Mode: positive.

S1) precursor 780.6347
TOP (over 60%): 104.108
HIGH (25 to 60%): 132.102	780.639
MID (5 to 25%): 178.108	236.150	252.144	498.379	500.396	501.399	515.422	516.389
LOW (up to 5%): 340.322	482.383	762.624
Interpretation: C46H86NO8+; most likely C46H85NO8 as [M+H]+. No structure assigned. Estimated probability 0.73. Retention time: 570 s.
Peak assignments: 104.108 C5H14NO+; 132.102 C6H14NO2+; 178.108 C7H16NO4+; 236.150 C10H22NO5+; 340.322 C21H42NO2+; 498.379 C28H52NO6+; 500.396 C28H54NO6+; 780.639 C46H86NO8+ (precursor)

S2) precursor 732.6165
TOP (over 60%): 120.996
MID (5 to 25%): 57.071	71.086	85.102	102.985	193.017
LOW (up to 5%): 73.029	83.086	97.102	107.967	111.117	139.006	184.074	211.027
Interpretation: Ion formula probably C42H86NO6S+. Estimated probability 0.68. Retention time: 585 s.
Candidates for C42H82O6S [M+NH4]+, with the chance of each: 24% octadecyl 3-(3-octadecoxy-3-oxopropyl)sulfonylpropanoate, CCCCCCCCCCCCCCCCCCOC(=O)CCS(=O)(=O)CCC(=O)OCCCCCCCCCCCCCCCCCC; 76% something else
Peak assignments: 57.071 C4H9+; 71.086 C5H11+; 85.102 C6H13+; 102.985 C3H3O2S+; 120.996 C3H5O3S+; 193.017 C6H9O5S+

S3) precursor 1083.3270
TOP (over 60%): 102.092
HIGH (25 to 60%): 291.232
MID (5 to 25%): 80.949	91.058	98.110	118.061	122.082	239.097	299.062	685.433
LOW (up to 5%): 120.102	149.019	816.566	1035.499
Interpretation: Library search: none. Formula: undetermined. Low-mass fragments fit 122.082 C4H12NO3+, 102.092 C5H12NO+. Retention time: 586 s.

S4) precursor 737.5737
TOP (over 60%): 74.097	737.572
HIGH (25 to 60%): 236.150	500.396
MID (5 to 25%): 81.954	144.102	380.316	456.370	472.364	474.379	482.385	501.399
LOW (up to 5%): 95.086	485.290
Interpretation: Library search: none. Formula: undetermined. Low-mass fragments fit 95.086 C7H11+, 74.097 C4H12N+. Retention time: 586 s.

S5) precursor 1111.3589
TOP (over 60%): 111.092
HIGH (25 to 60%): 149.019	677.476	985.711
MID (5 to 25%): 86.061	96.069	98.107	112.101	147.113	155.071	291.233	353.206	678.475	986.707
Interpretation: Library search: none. Formula: undetermined. Low-mass fragments fit 147.113 C6H15N2O2+, 111.092 C6H11N2+, 86.061 C4H8NO+. Retention time: 587 s.

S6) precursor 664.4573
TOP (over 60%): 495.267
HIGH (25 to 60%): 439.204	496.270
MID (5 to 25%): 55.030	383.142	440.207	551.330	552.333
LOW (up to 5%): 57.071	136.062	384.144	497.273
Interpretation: Likely Tris(2,4-di-tert-butylphenyl)phosphate, CC(C)(C)c1ccc(OP(=O)(Oc2ccc(C(C)(C)C)cc2C(C)(C)C)Oc2ccc(C(C)(C)C)cc2C(C)(C)C)c(C(C)(C)C)c1 (C42H63O4P, [M+H]+). Class: Organic phosphoric acids and derivatives. What was isolated is the M+1 isotope of that ion. Estimated probability 0.75. Retention time: 587 s.

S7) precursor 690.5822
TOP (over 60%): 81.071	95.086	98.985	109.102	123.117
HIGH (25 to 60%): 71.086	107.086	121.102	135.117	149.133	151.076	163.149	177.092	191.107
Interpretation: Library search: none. Candidate ion formulas, none certain: C46H76NO3+ (94% of fragment height). The first would be C46H72O3 as [M+NH4]+. Under C46H76NO3+: fragment formulas: 191.107 C12H15O2+, 177.092 C11H13O2+, 163.149 C12H19+, 151.076 C9H11O2+, 149.133 C11H17+, 135.117 C10H15+, 121.102 C9H13+, 109.102 C8H13+, 107.086 C8H11+, 95.086 C7H11+, 81.071 C6H9+, 71.086 C5H11+. Retention time: 588 s.

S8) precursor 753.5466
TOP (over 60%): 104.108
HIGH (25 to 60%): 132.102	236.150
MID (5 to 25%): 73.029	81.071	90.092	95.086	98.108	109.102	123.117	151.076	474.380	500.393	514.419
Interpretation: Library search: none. Formula: undetermined. Low-mass fragments fit 132.102 C6H14NO2+, 109.102 C8H13+, 104.108 C5H14NO+, 95.086 C7H11+, 90.092 C4H12NO+, 81.071 C6H9+, 73.029 C3H5O2+. Retention time: 589 s.

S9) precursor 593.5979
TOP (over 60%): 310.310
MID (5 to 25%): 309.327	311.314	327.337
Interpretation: The ion is C38H77N2O2+. Retention time: 590 s.

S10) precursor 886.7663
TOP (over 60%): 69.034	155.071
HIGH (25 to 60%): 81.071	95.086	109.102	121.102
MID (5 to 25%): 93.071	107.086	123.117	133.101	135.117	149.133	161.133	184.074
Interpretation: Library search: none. Formula: undetermined. Low-mass fragments fit 161.133 C12H17+, 149.133 C11H17+, 135.117 C10H15+, 133.101 C10H13+, 121.102 C9H13+, 109.102 C8H13+, 107.086 C8H11+, 95.086 C7H11+, 93.071 C7H9+, 81.071 C6H9+, 69.034 C4H5O+. Retention time: 592 s.

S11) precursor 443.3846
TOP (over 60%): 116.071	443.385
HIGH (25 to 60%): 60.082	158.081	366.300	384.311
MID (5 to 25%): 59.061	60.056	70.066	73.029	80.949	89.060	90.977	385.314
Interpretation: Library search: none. Candidate ion formulas, none certain: C25H51N2O4+ (68% of fragment height). The first would be C25H50N2O4 as [M+H]+. Under C25H51N2O4+: assigned ions: 384.311 C22H42NO4+, 366.300 C22H40NO3+, 158.081 C7H12NO3+, 116.071 C5H10NO2+, 73.029 C3H5O2+, 70.066 C4H8N+, 60.082 C3H10N+, 59.061 C2H7N2+. Neutral losses: C3H9N to 384.311. Retention time: 593 s.

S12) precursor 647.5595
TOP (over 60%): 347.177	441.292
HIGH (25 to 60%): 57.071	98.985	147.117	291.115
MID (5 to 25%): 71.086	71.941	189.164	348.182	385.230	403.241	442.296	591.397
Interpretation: The ion is C39H76NaO5+. Another ion of the same compound would help confirm this. Retention time: 593 s.

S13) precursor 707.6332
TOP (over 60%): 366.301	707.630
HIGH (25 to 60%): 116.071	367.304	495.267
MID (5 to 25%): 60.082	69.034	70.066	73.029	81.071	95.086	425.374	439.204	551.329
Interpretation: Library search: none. Formula: undetermined. Low-mass fragments fit 116.071 C5H10NO2+, 95.086 C7H11+, 81.071 C6H9+, 73.029 C3H5O2+, 70.066 C4H8N+, 69.034 C4H5O+, 60.082 C3H10N+. Retention time: 597 s.

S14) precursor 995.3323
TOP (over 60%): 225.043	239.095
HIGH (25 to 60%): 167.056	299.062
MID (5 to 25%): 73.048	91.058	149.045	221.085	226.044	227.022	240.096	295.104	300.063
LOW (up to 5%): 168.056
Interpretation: Reads as siloxane background ion. Estimated probability 0.95. Retention time: 600 s.

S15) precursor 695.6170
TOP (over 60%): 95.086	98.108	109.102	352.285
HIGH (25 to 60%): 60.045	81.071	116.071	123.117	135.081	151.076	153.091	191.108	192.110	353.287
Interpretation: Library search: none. Formula: undetermined. Low-mass fragments fit 135.081 C9H11O+, 116.071 C5H10NO2+, 109.102 C8H13+, 95.086 C7H11+, 81.071 C6H9+, 60.045 C2H6NO+. Retention time: 607 s.

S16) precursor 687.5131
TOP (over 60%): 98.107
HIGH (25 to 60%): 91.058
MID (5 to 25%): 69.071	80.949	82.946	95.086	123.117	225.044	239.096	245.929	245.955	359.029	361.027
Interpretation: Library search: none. Formula: undetermined. Low-mass fragments fit 95.086 C7H11+, 69.071 C5H9+. Retention time: 608 s.

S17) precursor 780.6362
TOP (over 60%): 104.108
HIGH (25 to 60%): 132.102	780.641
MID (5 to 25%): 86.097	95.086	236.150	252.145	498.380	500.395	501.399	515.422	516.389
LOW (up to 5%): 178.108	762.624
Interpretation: C46H86NO8+; most likely C46H85NO8 as [M+H]+. No structure assigned. Estimated probability 0.73. Retention time: 610 s.
Peak assignments: 86.097 C5H12N+; 95.086 C7H11+; 104.108 C5H14NO+; 132.102 C6H14NO2+; 178.108 C7H16NO4+; 236.150 C10H22NO5+; 252.145 C10H22NO6+; 498.380 C28H52NO6+; 500.395 C28H54NO6+; 780.641 C46H86NO8+ (precursor)

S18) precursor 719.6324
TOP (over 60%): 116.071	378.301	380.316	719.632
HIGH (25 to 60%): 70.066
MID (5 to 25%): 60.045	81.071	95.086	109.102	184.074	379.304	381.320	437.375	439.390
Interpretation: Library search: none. Candidate ion formulas, none certain: C44H83N2O5+ (84% of fragment height). Low-mass fragments fit 116.071 C5H10NO2+, 109.102 C8H13+, 95.086 C7H11+, 81.071 C6H9+, 70.066 C4H8N+, 60.045 C2H6NO+. Retention time: 615 s.

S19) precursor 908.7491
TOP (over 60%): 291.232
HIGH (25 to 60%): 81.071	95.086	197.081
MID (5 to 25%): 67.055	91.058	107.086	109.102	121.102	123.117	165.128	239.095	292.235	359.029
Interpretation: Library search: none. Formula: undetermined. Low-mass fragments fit 165.128 C11H17O+, 121.102 C9H13+, 109.102 C8H13+, 107.086 C8H11+, 95.086 C7H11+, 81.071 C6H9+, 67.055 C5H7+. Retention time: 620 s.

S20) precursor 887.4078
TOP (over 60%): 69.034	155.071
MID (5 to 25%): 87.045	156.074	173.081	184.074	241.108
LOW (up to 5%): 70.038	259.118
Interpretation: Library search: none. Formula: undetermined. Low-mass fragments fit 87.045 C4H7O2+, 69.034 C4H5O+. Retention time: 622 s.

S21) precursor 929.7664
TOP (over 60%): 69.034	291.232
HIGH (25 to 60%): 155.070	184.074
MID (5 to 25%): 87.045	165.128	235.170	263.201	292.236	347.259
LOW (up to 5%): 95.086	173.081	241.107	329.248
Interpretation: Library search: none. Formula: undetermined. Low-mass fragments fit 87.045 C4H7O2+, 69.034 C4H5O+. Retention time: 630 s.

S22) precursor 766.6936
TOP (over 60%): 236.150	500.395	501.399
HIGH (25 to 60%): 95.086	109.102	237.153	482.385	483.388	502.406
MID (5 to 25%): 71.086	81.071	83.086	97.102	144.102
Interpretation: Ion formula probably C47H92NO6+. Estimated probability 0.57. Retention time: 631 s.
Peak assignments: 71.086 C5H11+; 81.071 C6H9+; 83.086 C6H11+; 95.086 C7H11+; 97.102 C7H13+; 109.102 C8H13+; 236.150 C10H22NO5+; 482.385 C28H52NO5+; 500.395 C28H54NO6+

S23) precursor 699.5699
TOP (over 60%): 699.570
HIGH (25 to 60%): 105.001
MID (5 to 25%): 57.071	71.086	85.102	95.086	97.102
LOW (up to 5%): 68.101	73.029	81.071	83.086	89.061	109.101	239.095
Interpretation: C46H76NaO3+; most likely C46H76O3 as [M+Na]+. No structure assigned. Another ion of the same compound would help confirm this. Estimated probability 0.84. Retention time: 632 s.
Peak assignments: 57.071 C4H9+; 71.086 C5H11+; 73.029 C3H5O2+; 81.071 C6H9+; 83.086 C6H11+; 85.102 C6H13+; 95.086 C7H11+; 97.102 C7H13+; 109.101 C8H13+; 699.570 C46H76NaO3+ (precursor)

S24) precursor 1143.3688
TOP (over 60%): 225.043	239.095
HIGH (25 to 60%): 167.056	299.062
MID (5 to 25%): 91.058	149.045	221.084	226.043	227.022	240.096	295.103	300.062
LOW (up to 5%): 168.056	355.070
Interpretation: Reads as siloxane background ion. Estimated probability 0.95. Retention time: 633 s.

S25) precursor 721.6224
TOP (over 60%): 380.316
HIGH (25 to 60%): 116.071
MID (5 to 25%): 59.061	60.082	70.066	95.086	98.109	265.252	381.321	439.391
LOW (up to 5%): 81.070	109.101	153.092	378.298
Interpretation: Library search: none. Formula: undetermined. Low-mass fragments fit 116.071 C5H10NO2+, 95.086 C7H11+, 70.066 C4H8N+, 60.082 C3H10N+, 59.061 C2H7N2+. Retention time: 638 s.

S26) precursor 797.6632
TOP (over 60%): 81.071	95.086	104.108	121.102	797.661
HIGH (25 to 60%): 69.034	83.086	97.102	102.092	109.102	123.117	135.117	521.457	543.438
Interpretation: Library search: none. Formula: undetermined. Low-mass fragments fit 135.117 C10H15+, 121.102 C9H13+, 109.102 C8H13+, 104.108 C5H14NO+, 102.092 C5H12NO+, 97.102 C7H13+, 95.086 C7H11+, 83.086 C6H11+, 81.071 C6H9+, 69.034 C4H5O+. Retention time: 640 s.

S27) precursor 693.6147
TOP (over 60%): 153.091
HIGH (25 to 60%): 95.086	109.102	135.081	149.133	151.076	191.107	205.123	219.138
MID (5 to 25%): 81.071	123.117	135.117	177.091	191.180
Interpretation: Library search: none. Candidate ion formulas, none certain: C42H81N2O5+ (96% of fragment height). Under C42H81N2O5+: fragment formulas: 219.138 C14H19O2+, 205.123 C13H17O2+, 191.180 C14H23+, 191.107 C12H15O2+, 177.091 C11H13O2+, 153.091 C9H13O2+, 151.076 C9H11O2+, 149.133 C11H17+, 135.117 C10H15+, 135.081 C9H11O+, 109.102 C8H13+, 95.086 C7H11+, 81.071 C6H9+. Retention time: 640 s.

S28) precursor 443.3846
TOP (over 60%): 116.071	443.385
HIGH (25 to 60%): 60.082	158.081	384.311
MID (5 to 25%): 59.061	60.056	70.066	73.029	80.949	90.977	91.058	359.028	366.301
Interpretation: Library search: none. Candidate ion formulas, none certain: C25H51N2O4+ (62% of fragment height). The first would be C25H50N2O4 as [M+H]+. Under C25H51N2O4+: main product ions: 384.311 C22H42NO4+, 366.301 C22H40NO3+, 158.081 C7H12NO3+, 116.071 C5H10NO2+, 73.029 C3H5O2+, 70.066 C4H8N+, 60.082 C3H10N+, 59.061 C2H7N2+. Retention time: 648 s.

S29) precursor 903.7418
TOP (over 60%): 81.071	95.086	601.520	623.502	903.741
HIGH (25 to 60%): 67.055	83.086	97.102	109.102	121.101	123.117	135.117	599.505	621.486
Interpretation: C57H100NaO6+; most likely C57H100O6 as [M+Na]+. No structure assigned. Class: Glycerolipids. Estimated probability 0.87. Retention time: 657 s.
Peak assignments: 67.055 C5H7+; 81.071 C6H9+; 83.086 C6H11+; 95.086 C7H11+; 97.102 C7H13+; 109.102 C8H13+; 121.101 C9H13+; 135.117 C10H15+; 621.486 C39H66NaO4+; 623.502 C39H68NaO4+; 903.741 C57H100NaO6+ (precursor)

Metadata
Source: Mus musculus
Mass spectrometer: Q Exactive Plus
Study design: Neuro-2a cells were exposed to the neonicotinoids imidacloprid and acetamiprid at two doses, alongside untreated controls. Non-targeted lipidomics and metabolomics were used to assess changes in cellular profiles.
Run details: treatment: imidacloprid; strain: Neuro-2a; material: cells
Dataset: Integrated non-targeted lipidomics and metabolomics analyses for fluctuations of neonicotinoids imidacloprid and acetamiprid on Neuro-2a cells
